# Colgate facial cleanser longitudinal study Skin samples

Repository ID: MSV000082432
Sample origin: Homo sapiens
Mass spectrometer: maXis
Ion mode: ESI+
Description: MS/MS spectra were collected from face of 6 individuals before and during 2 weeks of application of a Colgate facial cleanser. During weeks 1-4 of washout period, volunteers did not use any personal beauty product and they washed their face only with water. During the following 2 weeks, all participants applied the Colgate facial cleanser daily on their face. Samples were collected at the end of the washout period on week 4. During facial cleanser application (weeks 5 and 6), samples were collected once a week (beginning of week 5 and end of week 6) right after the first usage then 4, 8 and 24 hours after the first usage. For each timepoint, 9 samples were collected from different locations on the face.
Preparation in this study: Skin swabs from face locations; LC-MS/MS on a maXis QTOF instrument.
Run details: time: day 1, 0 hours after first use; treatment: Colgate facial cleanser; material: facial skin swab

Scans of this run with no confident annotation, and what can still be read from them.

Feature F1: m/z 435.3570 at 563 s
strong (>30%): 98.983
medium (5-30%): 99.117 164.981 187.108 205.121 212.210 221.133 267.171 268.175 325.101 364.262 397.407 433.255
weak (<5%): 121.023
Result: Best ion formula, uncertain: C24H52O4P+. Class: Organic phosphoric acids and derivatives.
Fragment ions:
- 267.171 = C12H28O4P+ (loss of C12H24)
- 99.117 = C7H15+
- 98.983 = H4O4P+
Possible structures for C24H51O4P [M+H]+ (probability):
- Tris(2-ethylhexyl)phosphate, CCCCC(CC)COP(=O)(OCC(CC)CCCC)OCC(CC)CCCC, p=0.43
- didodecyl hydrogen phosphate, CCCCCCCCCCCCOP(=O)(O)OCCCCCCCCCCCC, p=0.03
- other, p=0.54

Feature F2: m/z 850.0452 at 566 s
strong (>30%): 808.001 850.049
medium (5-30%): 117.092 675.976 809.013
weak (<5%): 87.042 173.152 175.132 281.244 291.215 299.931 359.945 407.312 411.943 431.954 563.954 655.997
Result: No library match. Formula: undetermined. Losses from the precursor: C3H6 to 808.001. By mass alone: 117.092 C6H13O2+.

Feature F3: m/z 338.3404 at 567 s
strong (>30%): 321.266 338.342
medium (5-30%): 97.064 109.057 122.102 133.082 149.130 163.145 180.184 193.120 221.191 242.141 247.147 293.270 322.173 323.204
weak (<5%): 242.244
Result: Best ion formula, uncertain: C22H44NO+. This scan alone may not settle the call.

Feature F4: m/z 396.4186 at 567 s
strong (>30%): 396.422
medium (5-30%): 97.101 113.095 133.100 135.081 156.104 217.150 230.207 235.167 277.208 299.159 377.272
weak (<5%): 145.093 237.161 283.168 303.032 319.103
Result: Best ion formula, uncertain: C26H54NO+. This scan alone may not settle the call.

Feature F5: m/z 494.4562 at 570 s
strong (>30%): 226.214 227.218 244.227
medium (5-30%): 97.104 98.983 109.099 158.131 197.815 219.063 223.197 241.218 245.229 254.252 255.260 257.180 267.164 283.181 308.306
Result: Best ion formula, uncertain: C31H60NO3+. This scan alone may not settle the call. Some main peaks are unassigned, so the spectrum may be mixed.

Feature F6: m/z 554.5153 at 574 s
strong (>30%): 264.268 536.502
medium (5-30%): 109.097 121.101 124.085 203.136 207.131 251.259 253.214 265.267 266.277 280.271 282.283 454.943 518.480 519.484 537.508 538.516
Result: Likely the lipid Cer 34:1;O3 (C34H67NO4, [M+H]+).
Fragment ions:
- 536.502 = C34H66NO3+ (loss of H2O)
- 264.268 = C18H34N+
- 253.214 = C16H29O2+
- 121.101 = C9H13+

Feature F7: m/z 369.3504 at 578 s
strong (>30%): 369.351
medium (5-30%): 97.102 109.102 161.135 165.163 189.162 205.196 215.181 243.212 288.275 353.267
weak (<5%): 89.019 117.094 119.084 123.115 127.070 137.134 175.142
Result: Best ion formula, uncertain: C27H45+. This scan alone may not settle the call.

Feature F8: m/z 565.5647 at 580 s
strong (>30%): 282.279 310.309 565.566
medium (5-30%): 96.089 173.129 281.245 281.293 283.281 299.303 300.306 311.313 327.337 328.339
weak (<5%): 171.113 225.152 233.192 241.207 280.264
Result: Tentatively N-[2-(hexadecanoylamino)ethyl]octadecanamide, CCCCCCCCCCCCCCCCCC(=O)NCCNC(=O)CCCCCCCCCCCCCCC or a related isomer (C36H72N2O2, [M+H]+).
Fragment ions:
- 565.566 = C36H73N2O2+ (precursor)
- 327.337 = C20H43N2O+
- 310.309 = C20H40NO+
- 299.303 = C18H39N2O+
- 282.279 = C18H36NO+
- 281.293 = C18H37N2+
- 281.245 = C18H33O2+
- 280.264 = C18H34NO+
- 173.129 = C8H17N2O2+
- 171.113 = C8H15N2O2+
Possible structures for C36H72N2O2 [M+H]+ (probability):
- N-[2-(hexadecanoylamino)ethyl]octadecanamide, CCCCCCCCCCCCCCCCCC(=O)NCCNC(=O)CCCCCCCCCCCCCCC, p=0.70
- other, p=0.30

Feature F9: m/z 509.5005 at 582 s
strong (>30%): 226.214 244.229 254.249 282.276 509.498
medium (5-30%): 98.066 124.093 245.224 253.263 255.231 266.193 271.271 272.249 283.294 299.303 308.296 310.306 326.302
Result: Best ion formula, uncertain: C32H65N2O2+. This scan alone may not settle the call.

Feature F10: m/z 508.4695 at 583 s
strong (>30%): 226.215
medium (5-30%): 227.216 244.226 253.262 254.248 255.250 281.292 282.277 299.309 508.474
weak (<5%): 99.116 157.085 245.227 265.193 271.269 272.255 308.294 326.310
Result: Likely the lipid Cer 32:2;O2 (C32H61NO3, [M+H]+).
Fragment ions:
- 508.474 = C32H62NO3+ (precursor)
- 282.277 = C18H36NO+
- 254.248 = C16H32NO+
- 244.226 = C14H30NO2+
- 226.215 = C14H28NO+

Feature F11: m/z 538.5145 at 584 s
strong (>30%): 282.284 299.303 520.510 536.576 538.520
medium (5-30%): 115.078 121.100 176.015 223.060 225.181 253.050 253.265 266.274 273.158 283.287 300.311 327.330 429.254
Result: The ion is C34H68NO3+. This scan alone may not settle the call. Some main peaks are unassigned, so the spectrum may be mixed.

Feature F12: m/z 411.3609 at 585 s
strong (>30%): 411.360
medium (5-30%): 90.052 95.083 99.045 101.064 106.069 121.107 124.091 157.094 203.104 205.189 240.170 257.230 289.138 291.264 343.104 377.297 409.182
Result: Best ion formula, uncertain: C29H47O+. This scan alone may not settle the call.

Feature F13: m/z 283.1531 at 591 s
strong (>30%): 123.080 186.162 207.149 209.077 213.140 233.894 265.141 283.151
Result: Best ion formula, uncertain: C15H23O5+. The call may need more than this one scan.

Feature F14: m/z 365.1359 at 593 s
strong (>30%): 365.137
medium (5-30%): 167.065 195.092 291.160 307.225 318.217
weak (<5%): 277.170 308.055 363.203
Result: Best ion formula, uncertain: C20H22NaO5+. Another ion of the same compound would help confirm this.

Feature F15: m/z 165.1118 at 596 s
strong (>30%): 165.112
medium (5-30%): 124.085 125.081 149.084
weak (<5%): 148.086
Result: Best ion formula, uncertain: C8H13N4+. This scan alone may not settle the call.

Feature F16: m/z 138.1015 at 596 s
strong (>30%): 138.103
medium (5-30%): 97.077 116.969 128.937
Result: Best ion formula, uncertain: C7H12N3+. This scan alone may not settle the call.

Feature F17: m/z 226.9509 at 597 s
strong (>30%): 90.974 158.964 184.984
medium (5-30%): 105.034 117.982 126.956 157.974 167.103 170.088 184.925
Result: Likely inorganic or metal-containing ion.

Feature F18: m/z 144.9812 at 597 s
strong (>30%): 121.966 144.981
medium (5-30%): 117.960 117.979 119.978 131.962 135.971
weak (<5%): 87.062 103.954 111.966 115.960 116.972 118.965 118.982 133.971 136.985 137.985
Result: Likely inorganic or metal-containing ion.

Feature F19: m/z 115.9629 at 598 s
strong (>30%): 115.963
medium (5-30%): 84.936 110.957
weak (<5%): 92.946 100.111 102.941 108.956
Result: Likely inorganic or metal-containing ion. This scan alone may not settle the call.

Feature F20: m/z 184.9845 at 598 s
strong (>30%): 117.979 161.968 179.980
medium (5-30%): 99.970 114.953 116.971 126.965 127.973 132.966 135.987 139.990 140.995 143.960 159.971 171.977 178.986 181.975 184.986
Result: Likely inorganic or metal-containing ion.

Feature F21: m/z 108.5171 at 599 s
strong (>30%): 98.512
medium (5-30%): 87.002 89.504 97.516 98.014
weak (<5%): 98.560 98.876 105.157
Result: Likely inorganic or metal-containing ion. This scan alone may not settle the call.

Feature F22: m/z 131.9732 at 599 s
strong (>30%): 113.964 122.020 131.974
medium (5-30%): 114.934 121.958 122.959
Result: Likely iron adduct ion: FeC2H6NO2+. This scan alone may not settle the call.

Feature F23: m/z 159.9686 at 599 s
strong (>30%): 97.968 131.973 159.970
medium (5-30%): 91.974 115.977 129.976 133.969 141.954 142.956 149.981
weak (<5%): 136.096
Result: Best ion formula, uncertain: C4H2NO4S+. This scan alone may not settle the call.

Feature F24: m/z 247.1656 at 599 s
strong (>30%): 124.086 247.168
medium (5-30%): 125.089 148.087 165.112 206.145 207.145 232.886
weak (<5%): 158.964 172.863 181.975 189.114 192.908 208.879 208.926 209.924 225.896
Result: The ion is C12H19N6+. This scan alone may not settle the call.
Fragment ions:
- 247.168 = C12H19N6+ (precursor)
- 165.112 = C8H13N4+ (loss of C4H6N2)
- 148.087 = C8H10N3+ (loss of C4H9N3)
- 124.086 = C6H10N3+ (loss of C6H9N3)

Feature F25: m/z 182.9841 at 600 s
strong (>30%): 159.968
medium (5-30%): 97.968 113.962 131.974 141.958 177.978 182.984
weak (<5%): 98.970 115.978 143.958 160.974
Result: Likely inorganic or metal-containing ion.

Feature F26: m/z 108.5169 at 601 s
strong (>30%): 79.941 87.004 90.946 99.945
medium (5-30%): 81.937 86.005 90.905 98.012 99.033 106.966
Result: Likely inorganic or metal-containing ion. This scan alone may not settle the call.

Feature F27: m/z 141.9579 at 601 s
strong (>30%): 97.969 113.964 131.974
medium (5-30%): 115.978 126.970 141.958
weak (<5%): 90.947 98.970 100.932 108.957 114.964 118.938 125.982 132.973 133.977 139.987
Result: Likely inorganic or metal-containing ion.
